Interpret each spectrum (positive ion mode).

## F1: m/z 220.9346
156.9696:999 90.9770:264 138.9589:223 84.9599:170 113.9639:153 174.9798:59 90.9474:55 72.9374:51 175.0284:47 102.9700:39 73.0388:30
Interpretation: Likely inorganic or metal-containing ion. Retention time: 6.8 min.

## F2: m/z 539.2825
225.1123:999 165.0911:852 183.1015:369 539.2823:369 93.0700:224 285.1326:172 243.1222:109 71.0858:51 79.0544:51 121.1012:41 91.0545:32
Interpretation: C26H44NaO10+; most likely C26H44O10 as [M+Na]+. No structure assigned. Retention time: 6.9 min.
Peak assignments: 539.2823: C26H44NaO10+ (precursor); 285.1326: C14H21O6+; 243.1222: C12H19O5+; 225.1123: C12H17O4+; 183.1015: C10H15O3+; 165.0911: C10H13O2+; 121.1012: C9H13+; 93.0700: C7H9+; 79.0544: C6H7+; 71.0858: C5H11+

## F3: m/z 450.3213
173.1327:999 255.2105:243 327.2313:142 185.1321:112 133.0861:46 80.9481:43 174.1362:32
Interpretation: Likely CC(C)c1ccc2c(c1)CCC1C(C)(C(=O)OCCOCCOCCO)CCCC21C (C26H40O5, [M+NH4]+). Retention time: 6.9 min.
Peak assignments: 255.2105: C19H27+ from *C1(C)CCCC2(C)c3ccc(C(C)C)cc3CCC12; 185.1321: C14H17+; 173.1327: C13H17+
Structure candidates for C26H40O5 [M+NH4]+, most likely first: CC(C)c1ccc2c(c1)CCC1C(C)(C(=O)OCCOCCOCCO)CCCC21C, p=0.75; something else, p=0.25

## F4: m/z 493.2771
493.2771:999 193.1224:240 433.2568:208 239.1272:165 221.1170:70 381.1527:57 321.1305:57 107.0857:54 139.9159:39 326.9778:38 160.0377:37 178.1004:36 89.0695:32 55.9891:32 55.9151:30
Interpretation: C25H42NaO8+; most likely C25H42O8 as [M+Na]+. No structure assigned. Retention time: 6.9 min.
Peak assignments: 493.2771: C25H42NaO8+ (precursor); 433.2568: C23H38NaO6+ loss of C2H4O2; 381.1527: C17H26NaO8+ loss of C8H16; 321.1305: C15H22NaO6+ loss of C10H20O2; 239.1272: C13H19O4+; 221.1170: C13H17O3+; 193.1224: C12H17O2+; 107.0857: C8H11+

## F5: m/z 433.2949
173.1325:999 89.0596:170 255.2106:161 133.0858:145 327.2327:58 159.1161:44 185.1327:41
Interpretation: Tentatively CC(C)c1ccc2c(c1)CCC1C(C)(C(=O)OCCOCCOCCO)CCCC21C (C26H40O5, [M+H]+). Likely class: Prenol lipids. Retention time: 6.9 min.
Peak assignments: 327.2327: C22H31O2+ loss of C4H10O3; 255.2106: C19H27+ loss of C7H14O5; 185.1327: C14H17+; 173.1325: C13H17+; 159.1161: C12H15+
Structure candidates for C26H40O5 [M+H]+, most likely first: CC(C)c1ccc2c(c1)CCC1C(C)(C(=O)OCCOCCOCCO)CCCC21C, p=0.67; something else, p=0.33

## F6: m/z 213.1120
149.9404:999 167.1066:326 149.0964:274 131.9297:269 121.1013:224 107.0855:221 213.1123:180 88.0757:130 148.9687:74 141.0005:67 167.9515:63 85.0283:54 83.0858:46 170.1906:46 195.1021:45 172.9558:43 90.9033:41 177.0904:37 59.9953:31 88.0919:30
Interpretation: Best ion formula, uncertain: C11H17O4+. The call may need more than this one scan. Retention time: 7.0 min.

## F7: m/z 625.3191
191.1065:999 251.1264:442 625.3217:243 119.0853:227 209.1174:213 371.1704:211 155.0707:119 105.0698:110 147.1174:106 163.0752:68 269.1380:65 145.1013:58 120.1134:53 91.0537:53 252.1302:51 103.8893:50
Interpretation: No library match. No confident formula. Fragments with one fitting formula: 155.0707 C8H11O3+, 145.1013 C11H13+, 120.1134 C4H14N3O+, 119.0853 C9H11+, 105.0698 C8H9+. Retention time: 7.0 min.

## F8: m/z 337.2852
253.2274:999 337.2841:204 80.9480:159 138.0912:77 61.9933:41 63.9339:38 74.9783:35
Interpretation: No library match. Candidate ion formulas, none certain: C20H37N2O2+ (score 0.16, explains 57%). Fragments with one fitting formula: 138.0912 C8H12NO+. Retention time: 7.1 min.

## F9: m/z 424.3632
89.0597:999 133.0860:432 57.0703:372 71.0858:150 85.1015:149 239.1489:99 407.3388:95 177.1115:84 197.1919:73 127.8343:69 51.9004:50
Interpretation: Tentatively Laureth-5, CCCCCCCCCCCCOCCOCCOCCOCCOCCO or a related isomer (C22H46O6, [M+NH4]+). Retention time: 7.1 min.
Peak assignments: 239.1489: C10H23O6+ loss of C12H27N; 85.1015: C6H13+; 71.0858: C5H11+; 57.0703: C4H9+
Structure candidates for C22H46O6 [M+NH4]+, most likely first: Laureth-5, CCCCCCCCCCCCOCCOCCOCCOCCOCCO, p=0.68; CCCCCC(C)CCCCCOCCOCCOCCOCCOCCO, p=0.07; CCCCCCCCC(C)CCOCCOCCOCCOCCOCCO, p=0.06; CCCCCCC(C)CCCCOCCOCCOCCOCCOCCO, p=0.03; something else, p=0.16

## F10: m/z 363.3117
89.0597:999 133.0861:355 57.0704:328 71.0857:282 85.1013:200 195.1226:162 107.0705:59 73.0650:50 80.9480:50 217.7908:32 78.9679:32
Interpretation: Likely 3,6,9,12-Tetraoxatetracosan-1-ol, CCCCCCCCCCCCOCCOCCOCCOCCO or a close isomer (C20H42O5, [M+H]+). Likely class: Organooxygen compounds. Retention time: 7.2 min.
Peak assignments: 195.1226: C8H19O5+ loss of C12H24; 107.0705: C4H11O3+; 85.1013: C6H13+; 73.0650: C4H9O+; 71.0857: C5H11+; 57.0704: C4H9+
Structure candidates for C20H42O5 [M+H]+, most likely first: 3,6,9,12-Tetraoxatetracosan-1-ol, CCCCCCCCCCCCOCCOCCOCCOCCO, p=0.90; something else, p=0.10

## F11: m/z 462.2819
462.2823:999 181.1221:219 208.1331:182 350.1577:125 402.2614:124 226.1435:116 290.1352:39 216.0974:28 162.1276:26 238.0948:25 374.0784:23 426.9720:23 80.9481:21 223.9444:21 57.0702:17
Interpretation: Best ion formula, uncertain: C24H41NNaO6+. Retention time: 7.2 min.
Peak assignments: 462.2823: C24H41NNaO6+ (precursor); 402.2614: C22H37NNaO4+ loss of C2H4O2; 350.1577: C16H25NNaO6+ loss of C8H16; 226.1435: C12H20NO3+; 208.1331: C12H18NO2+; 181.1221: C11H17O2+; 162.1276: C11H16N+; 57.0702: C4H9+

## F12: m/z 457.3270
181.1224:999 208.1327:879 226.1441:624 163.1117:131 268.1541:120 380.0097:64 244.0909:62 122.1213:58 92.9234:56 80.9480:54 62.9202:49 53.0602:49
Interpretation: Best ion formula, uncertain: C24H45N2O6+. Retention time: 7.2 min.
Peak assignments: 268.1541: C14H22NO4+ loss of C10H23NO2; 226.1441: C12H20NO3+; 208.1327: C12H18NO2+; 181.1224: C11H17O2+; 163.1117: C11H15O+

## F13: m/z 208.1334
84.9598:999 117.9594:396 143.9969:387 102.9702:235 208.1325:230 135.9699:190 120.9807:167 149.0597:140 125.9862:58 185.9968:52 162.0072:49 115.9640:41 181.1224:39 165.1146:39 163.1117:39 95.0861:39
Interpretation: Best ion formula, uncertain: C12H18NO2+. The call may need more than this one scan. Much of the strong signal is not assigned to this ion. Retention time: 7.2 min.

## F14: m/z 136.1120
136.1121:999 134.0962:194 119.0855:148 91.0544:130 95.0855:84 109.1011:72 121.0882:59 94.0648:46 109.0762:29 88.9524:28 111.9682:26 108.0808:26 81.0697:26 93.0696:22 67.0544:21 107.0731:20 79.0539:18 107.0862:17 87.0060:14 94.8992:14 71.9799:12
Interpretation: The ion is C9H14N+. Retention time: 7.2 min.
Peak assignments: 136.1121: C9H14N+ (precursor); 121.0882: C8H11N+•; 119.0855: C9H11+ loss of NH3; 109.1011: C8H13+ loss of HCN; 108.0808: C7H10N+ loss of C2H4; 107.0862: C8H11+ loss of CH3N; 107.0731: C7H9N+•; 95.0855: C7H11+ loss of C2H3N; 94.0648: C6H8N+ loss of C3H6; 93.0696: C7H9+ loss of C2H5N; 91.0544: C7H7+ loss of C2H7N; 81.0697: C6H9+ loss of C3H5N; 79.0539: C6H7+ loss of C3H7N; 67.0544: C5H7+ loss of C4H7N

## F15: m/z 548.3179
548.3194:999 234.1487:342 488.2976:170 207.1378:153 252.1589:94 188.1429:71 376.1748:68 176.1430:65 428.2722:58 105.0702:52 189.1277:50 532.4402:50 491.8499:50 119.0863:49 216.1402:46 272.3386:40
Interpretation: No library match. No confident formula. Mass differences fit C2H4O2 to 488.2976. Fragments with one fitting formula: 105.0702 C8H9+. Retention time: 7.3 min.

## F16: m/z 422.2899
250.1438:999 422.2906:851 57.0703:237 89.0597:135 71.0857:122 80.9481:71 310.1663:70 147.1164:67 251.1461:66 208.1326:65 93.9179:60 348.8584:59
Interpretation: Best ion formula, uncertain: C24H40NO5+. Retention time: 7.3 min.
Peak assignments: 422.2906: C24H40NO5+ (precursor); 250.1438: C14H20NO3+ loss of C10H20O2; 208.1326: C12H18NO2+; 147.1164: C11H15+; 71.0857: C5H11+; 57.0703: C4H9+

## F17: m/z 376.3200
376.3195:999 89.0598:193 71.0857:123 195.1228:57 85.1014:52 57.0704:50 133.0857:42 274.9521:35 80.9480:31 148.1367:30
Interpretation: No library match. No confident formula. Fragments with one fitting formula: 133.0857 C6H13O3+, 89.0598 C4H9O2+, 85.1014 C6H13+, 71.0857 C5H11+, 57.0704 C4H9+. Retention time: 7.3 min.

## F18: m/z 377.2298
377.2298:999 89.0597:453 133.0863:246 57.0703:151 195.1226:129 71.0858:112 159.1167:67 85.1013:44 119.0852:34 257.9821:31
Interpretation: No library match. Candidate ion formulas, none certain: C20H34NaO5+ (score 0.17, explains 94%). Fragments with one fitting formula: 159.1167 C12H15+, 133.0863 C6H13O3+, 119.0852 C9H11+, 89.0597 C4H9O2+, 85.1013 C6H13+, 71.0858 C5H11+, 57.0703 C4H9+. Retention time: 7.4 min.

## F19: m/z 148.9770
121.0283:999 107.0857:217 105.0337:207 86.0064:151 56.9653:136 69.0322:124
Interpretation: Likely inorganic or metal-containing ion. This scan alone may not settle the call. Retention time: 7.6 min.

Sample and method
MS platform: Q Exactive
Preparation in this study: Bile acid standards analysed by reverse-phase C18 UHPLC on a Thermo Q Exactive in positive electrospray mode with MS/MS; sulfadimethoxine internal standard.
Sample: method: C18 reverse phase, positive ESI, Q Exactive; run type: standard
Project: ONR Primary Bile acids
MassIVE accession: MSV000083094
